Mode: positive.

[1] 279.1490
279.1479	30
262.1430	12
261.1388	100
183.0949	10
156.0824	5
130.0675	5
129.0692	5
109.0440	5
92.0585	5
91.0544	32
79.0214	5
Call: Candidate ion formulas, none certain: C18H19N2O+ (44% of fragment height). Top candidate: [M+H]+ of C18H18N2O. If C18H19N2O+: main product ions: 261.1388 C18H17N2+, 156.0824 C11H10N+, 91.0544 C7H7+. Precursor loses H2O to 261.1388. Observed at 365 s.

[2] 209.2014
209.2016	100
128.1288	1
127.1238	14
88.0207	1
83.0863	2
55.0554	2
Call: Ion C13H25N2+, likely [M+H]+ of C13H24N2; structure open. Observed at 365 s.
Assigned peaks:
  m/z 209.2016 C13H25N2+ (precursor)
  m/z 127.1238 C7H15N2+
  m/z 83.0863 C6H11+
  m/z 55.0554 C4H7+

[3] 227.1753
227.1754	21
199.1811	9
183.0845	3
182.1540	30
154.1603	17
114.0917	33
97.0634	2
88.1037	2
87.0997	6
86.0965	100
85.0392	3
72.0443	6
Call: [M+H]+ of C12H22N2O2; a weak lead is Cyclo(L-leucyl-leucyl), CC(C)CC1NC(=O)C(CC(C)C)NC1=O or something close to it. Likely class: Carboxylic acids and derivatives. Observed at 365 s.
Possible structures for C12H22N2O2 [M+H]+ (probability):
  Cyclo(L-leucyl-leucyl), CC(C)CC1NC(=O)C(CC(C)C)NC1=O 51%
  Cyclo-(Leu-Ile), CCC(C)C1N=C(O)C(CC(C)C)N=C1O 4%
  something else 45%
Assigned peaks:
  m/z 227.1754 C12H23N2O2+ (precursor)
  m/z 199.1811 C11H23N2O+
  m/z 182.1540 C11H20NO+
  m/z 154.1603 C10H20N+
  m/z 114.0917 C6H12NO+
  m/z 86.0965 C5H12N+
  m/z 72.0443 C3H6NO+

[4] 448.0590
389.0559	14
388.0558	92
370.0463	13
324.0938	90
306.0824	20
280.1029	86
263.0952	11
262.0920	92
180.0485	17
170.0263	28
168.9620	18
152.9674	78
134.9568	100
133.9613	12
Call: Probably not a sample metabolite as such: iron adduct ion, FeC12H26NO11S+. Observed at 371 s.

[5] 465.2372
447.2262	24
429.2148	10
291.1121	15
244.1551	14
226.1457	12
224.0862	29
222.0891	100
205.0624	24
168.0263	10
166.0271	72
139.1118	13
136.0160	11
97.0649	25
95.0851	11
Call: Not annotated. Observed at 378 s.

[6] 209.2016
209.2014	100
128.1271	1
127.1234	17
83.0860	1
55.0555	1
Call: Ion C13H25N2+, likely [M+H]+ of C13H24N2; structure open. Observed at 361 s.
Assigned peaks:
  m/z 209.2014 C13H25N2+ (precursor)
  m/z 127.1234 C7H15N2+
  m/z 83.0860 C6H11+
  m/z 55.0555 C4H7+

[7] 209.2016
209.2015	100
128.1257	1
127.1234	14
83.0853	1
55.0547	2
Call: Ion C13H25N2+, likely [M+H]+ of C13H24N2; structure open. Observed at 362 s.
Assigned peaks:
  m/z 209.2015 C13H25N2+ (precursor)
  m/z 127.1234 C7H15N2+
  m/z 83.0853 C6H11+
  m/z 55.0547 C4H7+

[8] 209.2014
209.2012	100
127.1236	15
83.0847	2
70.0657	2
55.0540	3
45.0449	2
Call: Ion C13H25N2+, likely [M+H]+ of C13H24N2; structure open. Observed at 368 s.
Assigned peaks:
  m/z 209.2012 C13H25N2+ (precursor)
  m/z 127.1236 C7H15N2+
  m/z 70.0657 C4H8N+
  m/z 55.0540 C4H7+

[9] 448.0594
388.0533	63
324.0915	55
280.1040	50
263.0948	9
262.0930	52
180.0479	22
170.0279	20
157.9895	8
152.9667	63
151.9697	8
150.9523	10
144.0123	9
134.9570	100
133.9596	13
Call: Probably not a sample metabolite as such: iron adduct ion, FeC12H26NO11S+. Observed at 371 s.

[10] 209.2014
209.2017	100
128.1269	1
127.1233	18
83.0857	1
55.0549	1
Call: Ion C13H25N2+, likely [M+H]+ of C13H24N2; structure open. Observed at 360 s.
Assigned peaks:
  m/z 209.2017 C13H25N2+ (precursor)
  m/z 127.1233 C7H15N2+
  m/z 83.0857 C6H11+
  m/z 55.0549 C4H7+

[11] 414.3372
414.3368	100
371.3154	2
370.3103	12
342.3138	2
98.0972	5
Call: Ion formula C27H44NO2+; adduct and structure open. This scan alone may not settle the call. Observed at 360 s.

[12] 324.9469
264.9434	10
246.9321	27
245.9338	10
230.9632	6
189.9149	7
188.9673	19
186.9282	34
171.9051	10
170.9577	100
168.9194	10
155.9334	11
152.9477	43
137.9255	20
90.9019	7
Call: Likely inorganic or metal-containing ion. Observed at 360 s.

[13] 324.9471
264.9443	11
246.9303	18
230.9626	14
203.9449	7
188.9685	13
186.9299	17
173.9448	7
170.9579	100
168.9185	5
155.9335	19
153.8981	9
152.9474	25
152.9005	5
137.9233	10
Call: Likely inorganic or metal-containing ion. Observed at 359 s.

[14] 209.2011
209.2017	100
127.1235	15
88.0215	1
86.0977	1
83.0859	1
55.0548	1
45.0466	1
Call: Ion C13H25N2+, likely [M+H]+ of C13H24N2; structure open. Observed at 365 s.
Assigned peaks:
  m/z 209.2017 C13H25N2+ (precursor)
  m/z 127.1235 C7H15N2+
  m/z 83.0859 C6H11+
  m/z 55.0548 C4H7+

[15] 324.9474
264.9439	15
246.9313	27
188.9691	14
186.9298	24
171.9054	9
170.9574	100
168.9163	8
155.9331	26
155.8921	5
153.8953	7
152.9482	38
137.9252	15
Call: Likely inorganic or metal-containing ion. Observed at 366 s.

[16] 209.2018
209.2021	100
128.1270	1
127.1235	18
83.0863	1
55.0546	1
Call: Ion C13H25N2+, likely [M+H]+ of C13H24N2; structure open. Observed at 359 s.
Assigned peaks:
  m/z 209.2021 C13H25N2+ (precursor)
  m/z 127.1235 C7H15N2+
  m/z 83.0863 C6H11+

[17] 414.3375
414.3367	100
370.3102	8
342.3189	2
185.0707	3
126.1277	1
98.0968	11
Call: Ion formula C27H44NO2+; adduct and structure open. Observed at 361 s.

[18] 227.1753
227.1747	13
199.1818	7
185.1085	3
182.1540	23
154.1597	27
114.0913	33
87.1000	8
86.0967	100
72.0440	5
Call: [M+H]+ of C12H22N2O2; a weak lead is Cyclo(L-leucyl-leucyl), CC(C)CC1NC(=O)C(CC(C)C)NC1=O or something close to it. Likely class: Carboxylic acids and derivatives. Observed at 366 s.
Possible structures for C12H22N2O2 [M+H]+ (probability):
  Cyclo(L-leucyl-leucyl), CC(C)CC1NC(=O)C(CC(C)C)NC1=O 51%
  Cyclo-(Leu-Ile), CCC(C)C1N=C(O)C(CC(C)C)N=C1O 4%
  something else 45%
Assigned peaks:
  m/z 227.1747 C12H23N2O2+ (precursor)
  m/z 199.1818 C11H23N2O+
  m/z 182.1540 C11H20NO+
  m/z 154.1597 C10H20N+
  m/z 114.0913 C6H12NO+
  m/z 86.0967 C5H12N+
  m/z 72.0440 C3H6NO+

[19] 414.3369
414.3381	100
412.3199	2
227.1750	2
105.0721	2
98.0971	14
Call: Ion formula C27H44NO2+; adduct and structure open. This scan alone may not settle the call. Observed at 366 s.
Possible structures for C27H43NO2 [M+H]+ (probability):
  Ziebeimine, CC1CCC2C(C)C3=C(CN2C1)C1CC2C(CC(O)C4CC(O)CCC42C)C1CC3 23%
  Veralkamine, CC1CCC(C(C)C2(C)C3=CCC4C(CC=C5CC(O)CCC54C)C3CC2O)NC1 9%
  something else 68%
Assigned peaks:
  m/z 414.3381 C27H44NO2+ (precursor)
  m/z 98.0971 C6H12N+

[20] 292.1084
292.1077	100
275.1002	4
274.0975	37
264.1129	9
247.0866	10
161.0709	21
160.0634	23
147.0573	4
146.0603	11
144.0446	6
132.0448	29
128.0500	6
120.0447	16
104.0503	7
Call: Precursor loses H2O to 274.0975, CH3NO to 247.0866. Fragments with one fitting formula: 128.0500 C9H6N+, 104.0503 C7H6N+. Observed at 376 s.

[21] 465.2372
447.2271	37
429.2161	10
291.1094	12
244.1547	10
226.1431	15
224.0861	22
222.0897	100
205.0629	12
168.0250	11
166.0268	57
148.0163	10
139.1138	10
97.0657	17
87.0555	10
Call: Precursor loses H2O to 447.2271, 2 H2O to 429.2161. Fragments with one fitting formula: 97.0657 C6H9O+, 87.0555 C3H7N2O+. Observed at 357 s.

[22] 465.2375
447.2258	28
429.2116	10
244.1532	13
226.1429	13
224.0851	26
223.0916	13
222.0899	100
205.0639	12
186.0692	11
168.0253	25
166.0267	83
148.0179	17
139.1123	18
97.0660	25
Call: Fragments with one fitting formula: 139.1123 C9H15O+, 97.0660 C6H9O+. Observed at 359 s.

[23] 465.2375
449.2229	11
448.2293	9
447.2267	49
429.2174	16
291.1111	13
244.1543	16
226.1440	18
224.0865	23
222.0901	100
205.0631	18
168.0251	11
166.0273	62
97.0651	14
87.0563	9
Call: Precursor loses 2 H2O to 429.2174. Fragments with one fitting formula: 97.0651 C6H9O+, 87.0563 C3H7N2O+. Observed at 358 s.

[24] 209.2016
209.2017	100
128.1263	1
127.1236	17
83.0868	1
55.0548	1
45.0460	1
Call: Ion C13H25N2+, likely [M+H]+ of C13H24N2; structure open. Observed at 363 s.
Assigned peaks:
  m/z 209.2017 C13H25N2+ (precursor)
  m/z 127.1236 C7H15N2+
  m/z 83.0868 C6H11+
  m/z 55.0548 C4H7+

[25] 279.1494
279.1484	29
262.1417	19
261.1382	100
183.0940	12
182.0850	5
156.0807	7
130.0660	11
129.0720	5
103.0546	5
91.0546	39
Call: Fragments with one fitting formula: 130.0660 C9H8N+, 103.0546 C8H7+, 91.0546 C7H7+. Observed at 364 s.

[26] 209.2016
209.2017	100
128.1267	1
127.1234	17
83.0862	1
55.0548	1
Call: Ion C13H25N2+, likely [M+H]+ of C13H24N2; structure open. Observed at 358 s.
Assigned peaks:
  m/z 209.2017 C13H25N2+ (precursor)
  m/z 127.1234 C7H15N2+
  m/z 83.0862 C6H11+
  m/z 55.0548 C4H7+

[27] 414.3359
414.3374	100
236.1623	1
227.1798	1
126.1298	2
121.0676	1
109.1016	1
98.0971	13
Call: Ion formula C27H44NO2+; adduct and structure open. This scan alone may not settle the call. Observed at 364 s.
Possible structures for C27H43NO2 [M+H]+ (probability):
  Ziebeimine, CC1CCC2C(C)C3=C(CN2C1)C1CC2C(CC(O)C4CC(O)CCC42C)C1CC3 23%
  Veralkamine, CC1CCC(C(C)C2(C)C3=CCC4C(CC=C5CC(O)CCC54C)C3CC2O)NC1 9%
  something else 68%
Assigned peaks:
  m/z 414.3374 C27H44NO2+ (precursor)
  m/z 227.1798 C17H23+
  m/z 109.1016 C8H13+
  m/z 98.0971 C6H12N+

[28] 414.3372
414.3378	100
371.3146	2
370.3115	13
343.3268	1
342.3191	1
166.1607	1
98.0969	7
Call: Ion C27H44NO2+, likely [M+H]+ of C27H43NO2; structure open. Observed at 359 s.
Possible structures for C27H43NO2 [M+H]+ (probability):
  Ziebeimine, CC1CCC2C(C)C3=C(CN2C1)C1CC2C(CC(O)C4CC(O)CCC42C)C1CC3 22%
  Rubijervine, CC1CCC2C(C)C3C(CC4C5CC=C6CC(O)CCC6(C)C5CC(O)C43C)N2C1 14%
  something else 64%
Assigned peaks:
  m/z 414.3378 C27H44NO2+ (precursor)
  m/z 370.3115 C25H40NO+
  m/z 166.1607 C11H20N+
  m/z 98.0969 C6H12N+

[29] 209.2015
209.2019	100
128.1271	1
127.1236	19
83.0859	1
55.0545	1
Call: Ion C13H25N2+, likely [M+H]+ of C13H24N2; structure open. Observed at 357 s.
Assigned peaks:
  m/z 209.2019 C13H25N2+ (precursor)
  m/z 127.1236 C7H15N2+
  m/z 83.0859 C6H11+
  m/z 55.0545 C4H7+

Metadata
Sample origin: Streptomyces sp. BRA-346
MS platform: ESI-qQTOF Impact II
Preparation in this study: Ethyl acetate extraction of 7-day cultures in A1 medium, resuspended in DMSO; BEH C18 UPLC, Bruker Impact II qTOF, positive mode, data-dependent MS/MS.
Study design: Streptomyces sp. BRA-346 was grown in A1 medium with chemical elicitors (ampicillin, sodium butyrate, procaine) or without, to test effects on secondary metabolism, especially epoxyketone peptides. Ethyl acetate extracts were profiled by UPLC-MS/MS with blank medium and DMSO controls.
Sample: treatment: sodium butyrate; extract: ethyl acetate crude extract; method: positive mode UPLC-MS/MS; dose: 50 uM
Title: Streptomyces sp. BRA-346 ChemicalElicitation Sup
